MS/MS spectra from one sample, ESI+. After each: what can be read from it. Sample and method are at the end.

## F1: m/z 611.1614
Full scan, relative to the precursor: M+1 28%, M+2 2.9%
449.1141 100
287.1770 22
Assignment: Ion formula C27H31O16+; adduct and structure open. Elutes at 35.9 min. CE 35.

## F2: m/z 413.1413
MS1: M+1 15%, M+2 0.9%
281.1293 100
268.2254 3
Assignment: Tentative composition C15H21N6O8+. This scan alone may not settle the call. Some main peaks are unassigned, so the spectrum may be mixed. Elutes at 32.4 min. CE 35.

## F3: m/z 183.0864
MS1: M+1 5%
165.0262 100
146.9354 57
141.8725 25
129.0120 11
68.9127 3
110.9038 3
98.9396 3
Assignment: Tentative composition C6H15O6+. Some main peaks are unassigned, so the spectrum may be mixed. Elutes at 32.5 min. CE 35.

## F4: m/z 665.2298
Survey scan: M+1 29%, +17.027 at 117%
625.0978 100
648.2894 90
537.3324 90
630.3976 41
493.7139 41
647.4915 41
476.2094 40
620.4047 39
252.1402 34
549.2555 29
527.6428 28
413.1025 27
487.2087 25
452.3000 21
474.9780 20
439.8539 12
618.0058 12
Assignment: Tentative composition C28H41O18+. This scan alone may not settle the call. Some main peaks are unassigned, so the spectrum may be mixed. Elutes at 35.5 min. CE 35.

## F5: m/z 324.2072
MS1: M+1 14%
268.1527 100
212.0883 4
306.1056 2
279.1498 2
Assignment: Tentative composition C20H26N3O+. This scan alone may not settle the call. Some main peaks are unassigned, so the spectrum may be mixed. Elutes at 33.0 min. CE 35.

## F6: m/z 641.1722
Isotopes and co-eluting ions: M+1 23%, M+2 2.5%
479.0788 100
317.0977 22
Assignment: Tentative composition C28H33O17+. This scan alone may not settle the call. Elutes at 36.2 min. CE 35.

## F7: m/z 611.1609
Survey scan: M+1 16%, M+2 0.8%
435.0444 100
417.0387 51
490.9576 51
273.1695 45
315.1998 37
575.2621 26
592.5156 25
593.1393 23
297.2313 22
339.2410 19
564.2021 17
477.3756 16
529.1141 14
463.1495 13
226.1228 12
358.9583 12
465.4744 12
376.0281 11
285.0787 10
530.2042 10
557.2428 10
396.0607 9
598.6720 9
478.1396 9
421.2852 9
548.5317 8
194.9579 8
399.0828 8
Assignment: Tentative composition C27H31O16+. This scan alone may not settle the call. Some main peaks are unassigned, so the spectrum may be mixed. Elutes at 32.7 min. CE 35.

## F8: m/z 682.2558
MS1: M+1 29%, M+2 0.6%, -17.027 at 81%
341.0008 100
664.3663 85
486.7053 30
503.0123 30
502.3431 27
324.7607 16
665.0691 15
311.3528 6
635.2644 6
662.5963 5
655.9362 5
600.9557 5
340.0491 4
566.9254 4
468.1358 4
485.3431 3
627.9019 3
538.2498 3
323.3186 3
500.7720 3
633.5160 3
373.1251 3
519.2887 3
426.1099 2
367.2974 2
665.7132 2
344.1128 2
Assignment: Tentative composition C28H44NO18+. This ion alone may not settle the call. Some main peaks are unassigned, so the spectrum may be mixed. Elutes at 35.3 min. CE 35.

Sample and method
Listed for the study as a whole: Petroselinum crispum, blank sample
Acquired on: LTQ-FT (Thermo Fisher Scientific)
Run details: treatment: cultivation shelf grown, 34S labeled; cultivar: Paramount; tissue: root; organism: Petroselinum crispum
Project: LC-MS analysis of parsley
